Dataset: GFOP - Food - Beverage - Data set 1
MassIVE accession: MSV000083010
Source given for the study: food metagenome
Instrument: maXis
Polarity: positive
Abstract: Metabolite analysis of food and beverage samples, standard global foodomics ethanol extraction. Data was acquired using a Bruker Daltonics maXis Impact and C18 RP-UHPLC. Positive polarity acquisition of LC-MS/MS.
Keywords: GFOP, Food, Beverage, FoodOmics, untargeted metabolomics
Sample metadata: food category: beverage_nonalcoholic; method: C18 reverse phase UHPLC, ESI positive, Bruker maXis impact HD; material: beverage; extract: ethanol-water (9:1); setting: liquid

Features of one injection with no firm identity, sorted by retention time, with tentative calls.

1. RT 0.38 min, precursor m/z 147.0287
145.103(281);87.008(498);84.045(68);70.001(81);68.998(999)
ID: C5H7O5+; most likely C5H6O5 as [M+H]+. No structure assigned. (p = 0.86).
Chance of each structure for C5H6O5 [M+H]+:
  Acetonedicarboxylic acid, O=C(O)CC(=O)CC(=O)O, p=0.47
  something else, p=0.53
Peak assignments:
  87.008: C3H3O3+ (C2H4O2 lost)
  68.998: C3HO2+ (C2H6O3 lost)

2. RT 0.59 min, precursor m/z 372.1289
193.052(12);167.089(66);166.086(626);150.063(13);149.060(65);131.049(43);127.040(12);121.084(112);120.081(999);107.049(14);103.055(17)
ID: C16H22NO9+; most likely C16H21NO9 as [M+H]+. No structure assigned. Class: Carboxylic acids and derivatives. (p = 0.90).
Chance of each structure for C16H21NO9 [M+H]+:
  O=C(NC(Cc1ccccc1)C(=O)O)OC1OC(CO)C(O)C(O)C1O, p=0.15
  something else, p=0.85
Peak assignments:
  166.086: C9H12NO2+
  149.060: C9H9O2+
  131.049: C9H7O+
  120.081: C8H10N+

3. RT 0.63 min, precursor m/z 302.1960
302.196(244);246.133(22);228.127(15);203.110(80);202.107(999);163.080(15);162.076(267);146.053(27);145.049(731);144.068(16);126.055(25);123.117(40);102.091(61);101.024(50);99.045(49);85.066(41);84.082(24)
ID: Likely CC1(C)CC(O)CC(C)(C)N1CCOC(=O)CCC(=O)O (C15H27NO5, [M+H]+). (p = 0.72).
Chance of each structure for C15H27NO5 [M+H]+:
  CC1(C)CC(O)CC(C)(C)N1CCOC(=O)CCC(=O)O, p=0.72
  something else, p=0.28
Peak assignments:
  302.196: C15H28NO5+ (precursor)
  202.107: C9H16NO4+
  162.076: C6H12NO4+
  145.049: C6H9O4+ (*CCOC(=O)CCC(=O)O)
  102.091: C5H12NO+
  101.024: C4H5O3+ (*C(=O)CCC(=O)O)
  99.045: C5H7O2+
  85.066: C5H9O+
